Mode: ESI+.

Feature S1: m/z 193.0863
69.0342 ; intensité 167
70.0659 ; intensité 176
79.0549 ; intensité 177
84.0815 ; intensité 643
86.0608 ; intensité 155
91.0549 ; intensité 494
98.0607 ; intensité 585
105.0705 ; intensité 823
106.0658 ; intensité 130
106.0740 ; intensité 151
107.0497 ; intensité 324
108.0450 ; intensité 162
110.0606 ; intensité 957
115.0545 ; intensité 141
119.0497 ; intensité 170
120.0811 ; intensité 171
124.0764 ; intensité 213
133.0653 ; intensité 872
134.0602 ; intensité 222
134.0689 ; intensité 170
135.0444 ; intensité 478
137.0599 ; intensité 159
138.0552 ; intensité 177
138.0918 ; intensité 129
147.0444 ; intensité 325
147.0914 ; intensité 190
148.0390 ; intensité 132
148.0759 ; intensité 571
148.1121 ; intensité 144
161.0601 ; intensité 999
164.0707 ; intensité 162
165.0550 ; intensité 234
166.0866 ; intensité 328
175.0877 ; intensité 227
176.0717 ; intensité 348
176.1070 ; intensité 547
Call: Neutral losses: C2H4 to 165.0550, CH4O to 161.0601, C2H6O to 147.0444, C2H4O2 to 133.0653. Low-mass fragments fit 124.0764 C7H10NO+, 120.0811 C8H10N+, 115.0545 C9H7+, 107.0497 C7H7O+, 105.0705 C8H9+, 98.0607 C5H8NO+, 91.0549 C7H7+, 86.0608 C4H8NO+, 84.0815 C5H10N+, 79.0549 C6H7+, 70.0659 C4H8N+, 69.0342 C4H5O+. RT = 5.3 min

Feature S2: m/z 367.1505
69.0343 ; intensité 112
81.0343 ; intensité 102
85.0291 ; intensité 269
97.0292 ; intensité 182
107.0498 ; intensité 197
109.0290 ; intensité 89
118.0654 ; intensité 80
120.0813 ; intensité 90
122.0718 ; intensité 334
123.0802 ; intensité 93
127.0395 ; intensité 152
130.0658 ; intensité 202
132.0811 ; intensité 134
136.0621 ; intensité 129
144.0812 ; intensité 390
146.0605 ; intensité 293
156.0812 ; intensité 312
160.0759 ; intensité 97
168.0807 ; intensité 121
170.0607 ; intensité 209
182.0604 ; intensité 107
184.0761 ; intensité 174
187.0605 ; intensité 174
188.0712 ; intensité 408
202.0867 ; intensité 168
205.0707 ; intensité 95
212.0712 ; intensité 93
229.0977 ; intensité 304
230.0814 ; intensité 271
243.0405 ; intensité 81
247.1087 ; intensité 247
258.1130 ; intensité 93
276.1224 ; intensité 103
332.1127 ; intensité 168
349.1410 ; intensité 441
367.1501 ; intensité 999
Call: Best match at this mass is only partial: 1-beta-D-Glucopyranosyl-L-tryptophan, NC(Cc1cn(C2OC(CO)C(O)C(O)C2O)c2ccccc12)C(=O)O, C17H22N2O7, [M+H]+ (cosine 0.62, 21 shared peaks). Formula candidates: C17H23N2O7+, score 0.93. If right, neutral C17H22N2O7, [M+H]+. Assuming C17H23N2O7+: fragment formulas: 349.1410 C17H21N2O6+, 258.1130 C15H16NO3+, 247.1087 C13H15N2O3+, 230.0814 C13H12NO3+, 229.0977 C13H13N2O2+, 205.0707 C8H13O6+, 202.0867 C12H12NO2+, 188.0712 C11H10NO2+, 187.0605 C8H11O5+, 184.0761 C12H10NO+, 182.0604 C12H8NO+, 170.0607 C11H8NO+, 168.0807 C12H10N+, 160.0759 C10H10NO+, 156.0812 C11H10N+, 146.0605 C9H8NO+, 144.0812 C10H10N+, 132.0811 C9H10N+, 130.0658 C9H8N+, 127.0395 C6H7O3+, 123.0802 C8H11O+, 120.0813 C8H10N+, 118.0654 C8H8N+, 109.0290 C6H5O2+, 107.0498 C7H7O+, 97.0292 C5H5O2+, 85.0291 C4H5O2+, 81.0343 C5H5O+, 69.0343 C4H5O+. Neutral losses: H2O to 349.1410. RT = 5.3 min

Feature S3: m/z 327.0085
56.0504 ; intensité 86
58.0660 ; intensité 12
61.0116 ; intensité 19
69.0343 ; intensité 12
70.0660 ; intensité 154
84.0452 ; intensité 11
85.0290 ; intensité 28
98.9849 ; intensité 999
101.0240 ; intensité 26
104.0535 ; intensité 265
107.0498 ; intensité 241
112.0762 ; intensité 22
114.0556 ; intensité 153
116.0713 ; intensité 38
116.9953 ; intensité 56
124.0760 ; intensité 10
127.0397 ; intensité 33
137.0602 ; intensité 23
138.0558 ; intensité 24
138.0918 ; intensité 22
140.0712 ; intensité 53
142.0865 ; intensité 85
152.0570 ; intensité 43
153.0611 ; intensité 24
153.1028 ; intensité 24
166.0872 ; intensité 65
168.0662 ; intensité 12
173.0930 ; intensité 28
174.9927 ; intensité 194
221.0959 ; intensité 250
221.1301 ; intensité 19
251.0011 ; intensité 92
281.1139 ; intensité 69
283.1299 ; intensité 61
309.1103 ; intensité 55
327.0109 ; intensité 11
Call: Low-mass fragments fit 114.0556 C5H8NO2+, 107.0498 C7H7O+. RT = 5.3 min

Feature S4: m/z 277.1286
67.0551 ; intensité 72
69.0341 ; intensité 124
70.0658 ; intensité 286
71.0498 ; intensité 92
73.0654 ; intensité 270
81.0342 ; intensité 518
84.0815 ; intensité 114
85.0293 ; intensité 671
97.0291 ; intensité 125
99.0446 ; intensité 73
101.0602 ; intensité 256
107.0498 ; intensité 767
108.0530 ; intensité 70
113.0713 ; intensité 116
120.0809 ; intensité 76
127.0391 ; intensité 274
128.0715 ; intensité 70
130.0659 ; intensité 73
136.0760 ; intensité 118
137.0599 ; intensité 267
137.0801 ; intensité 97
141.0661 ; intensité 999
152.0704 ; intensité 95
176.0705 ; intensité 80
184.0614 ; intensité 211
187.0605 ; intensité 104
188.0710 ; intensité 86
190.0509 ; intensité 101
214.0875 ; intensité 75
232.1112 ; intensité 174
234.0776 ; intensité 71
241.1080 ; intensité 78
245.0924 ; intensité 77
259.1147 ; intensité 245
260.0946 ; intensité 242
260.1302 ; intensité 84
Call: Low-mass fragments fit 136.0760 C8H10NO+, 130.0659 C9H8N+, 128.0715 C6H10NO2+, 120.0809 C8H10N+, 113.0713 C5H9N2O+, 101.0602 C5H9O2+, 99.0446 C5H7O2+, 97.0291 C5H5O2+, 85.0293 C4H5O2+, 84.0815 C5H10N+, 81.0342 C5H5O+, 73.0654 C4H9O+, 71.0498 C4H7O+, 70.0658 C4H8N+, 69.0341 C4H5O+. RT = 5.3 min

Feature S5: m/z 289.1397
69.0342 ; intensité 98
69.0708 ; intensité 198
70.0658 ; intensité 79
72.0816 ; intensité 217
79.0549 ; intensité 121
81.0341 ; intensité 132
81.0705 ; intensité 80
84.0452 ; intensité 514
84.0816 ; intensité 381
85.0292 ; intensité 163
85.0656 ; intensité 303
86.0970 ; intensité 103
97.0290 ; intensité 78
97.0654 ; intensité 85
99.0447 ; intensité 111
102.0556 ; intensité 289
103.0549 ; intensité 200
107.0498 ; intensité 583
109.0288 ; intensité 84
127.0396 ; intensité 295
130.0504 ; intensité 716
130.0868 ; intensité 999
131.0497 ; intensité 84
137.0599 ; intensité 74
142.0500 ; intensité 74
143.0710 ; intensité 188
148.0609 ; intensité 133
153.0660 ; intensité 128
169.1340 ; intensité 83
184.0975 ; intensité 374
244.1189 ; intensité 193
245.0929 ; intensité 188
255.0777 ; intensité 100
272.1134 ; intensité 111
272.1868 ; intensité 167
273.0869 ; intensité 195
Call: Likely formula C12H20N2O6 ([M+H]+, ion C12H21N2O6+). Likely class: Carboxylic acids and derivatives. RT = 5.4 min.
Peak assignments: m/z 69.0342 C4H5O+; m/z 69.0708 C5H9+; m/z 70.0658 C4H8N+; m/z 72.0816 C4H10N+; m/z 79.0549 C6H7+; m/z 81.0341 C5H5O+; m/z 81.0705 C6H9+; m/z 84.0452 C4H6NO+; m/z 84.0816 C5H10N+; m/z 85.0292 C4H5O2+; m/z 85.0656 C5H9O+; m/z 86.0970 C5H12N+; m/z 97.0290 C5H5O2+; m/z 97.0654 C6H9O+; m/z 99.0447 C5H7O2+; m/z 102.0556 C4H8NO2+; m/z 103.0549 C8H7+; m/z 107.0498 C7H7O+; m/z 109.0288 C6H5O2+; m/z 127.0396 C6H7O3+; m/z 130.0504 C5H8NO3+; m/z 130.0868 C6H12NO2+; m/z 131.0497 C9H7O+; m/z 137.0599 C8H9O2+; m/z 142.0500 C6H8NO3+; m/z 143.0710 C7H11O3+; m/z 148.0609 C5H10NO4+; m/z 153.0660 C7H9N2O2+; m/z 169.1340 C9H17N2O+; m/z 184.0975 C9H14NO3+; m/z 244.1189 C11H18NO5+; m/z 272.1134 C12H18NO6+

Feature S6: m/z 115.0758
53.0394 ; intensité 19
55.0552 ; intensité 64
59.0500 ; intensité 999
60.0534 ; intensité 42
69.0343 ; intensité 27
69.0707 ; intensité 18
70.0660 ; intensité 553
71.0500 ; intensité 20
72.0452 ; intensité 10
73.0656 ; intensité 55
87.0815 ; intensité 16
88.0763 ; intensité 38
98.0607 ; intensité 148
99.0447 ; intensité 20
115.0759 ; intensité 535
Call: Low-mass fragments fit 73.0656 C4H9O+, 70.0660 C4H8N+. RT = 5.4 min

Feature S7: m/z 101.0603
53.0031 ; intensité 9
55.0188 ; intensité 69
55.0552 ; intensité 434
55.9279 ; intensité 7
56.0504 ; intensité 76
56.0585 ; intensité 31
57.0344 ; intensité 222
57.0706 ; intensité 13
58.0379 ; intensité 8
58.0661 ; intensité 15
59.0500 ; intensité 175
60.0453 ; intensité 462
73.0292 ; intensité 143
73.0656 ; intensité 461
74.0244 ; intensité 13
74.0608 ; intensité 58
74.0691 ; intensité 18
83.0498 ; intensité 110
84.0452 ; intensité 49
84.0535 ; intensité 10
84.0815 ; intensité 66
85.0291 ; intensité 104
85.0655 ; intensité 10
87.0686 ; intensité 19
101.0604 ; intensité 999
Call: Neutral losses: CO to 73.0656, C2H4 to 73.0292, C2H2O to 59.0500, CH2O2 to 55.0552. Low-mass fragments fit 85.0291 C4H5O2+, 83.0498 C5H7O+, 73.0656 C4H9O+, 73.0292 C3H5O2+. RT = 5.4 min

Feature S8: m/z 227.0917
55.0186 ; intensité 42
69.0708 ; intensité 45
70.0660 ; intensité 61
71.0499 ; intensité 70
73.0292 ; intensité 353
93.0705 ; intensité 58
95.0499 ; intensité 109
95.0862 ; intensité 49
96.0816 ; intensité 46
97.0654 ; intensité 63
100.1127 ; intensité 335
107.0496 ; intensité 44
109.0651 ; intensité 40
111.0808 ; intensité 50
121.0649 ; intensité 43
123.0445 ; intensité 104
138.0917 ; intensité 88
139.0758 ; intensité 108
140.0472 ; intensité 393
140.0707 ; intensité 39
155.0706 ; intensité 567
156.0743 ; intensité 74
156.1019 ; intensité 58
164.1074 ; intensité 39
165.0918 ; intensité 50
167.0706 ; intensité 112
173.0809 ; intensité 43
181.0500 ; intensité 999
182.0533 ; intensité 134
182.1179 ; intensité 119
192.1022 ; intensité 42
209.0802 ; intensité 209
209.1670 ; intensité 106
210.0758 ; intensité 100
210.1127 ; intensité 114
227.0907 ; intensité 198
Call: [M+H]+ of C11H14O5; best candidate, uncertain: COc1cc(C(=O)CCO)cc(OC)c1O. Likely class: Organooxygen compounds. RT = 5.4 min.
Chance of each structure for C11H14O5 [M+H]+: COc1cc(C(=O)CCO)cc(OC)c1O: 63%; not listed: 37%
Peak assignments: m/z 55.0186 C3H3O+; m/z 69.0708 C5H9+; m/z 71.0499 C4H7O+; m/z 73.0292 C3H5O2+; m/z 93.0705 C7H9+; m/z 95.0499 C6H7O+; m/z 95.0862 C7H11+; m/z 97.0654 C6H9O+; m/z 107.0496 C7H7O+; m/z 111.0808 C7H11O+; m/z 121.0649 C8H9O+; m/z 123.0445 C7H7O2+; m/z 139.0758 C8H11O2+; m/z 140.0472 C7H8O3+•; m/z 155.0706 C8H11O3+; m/z 165.0918 C10H13O2+; m/z 167.0706 C9H11O3+; m/z 173.0809 C8H13O4+; m/z 181.0500 C9H9O4+; m/z 227.0907 C11H15O5+ (precursor)

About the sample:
Organism: Cyrtopodium glutiniferum
Instrument: Q Exactive Plus
Preparation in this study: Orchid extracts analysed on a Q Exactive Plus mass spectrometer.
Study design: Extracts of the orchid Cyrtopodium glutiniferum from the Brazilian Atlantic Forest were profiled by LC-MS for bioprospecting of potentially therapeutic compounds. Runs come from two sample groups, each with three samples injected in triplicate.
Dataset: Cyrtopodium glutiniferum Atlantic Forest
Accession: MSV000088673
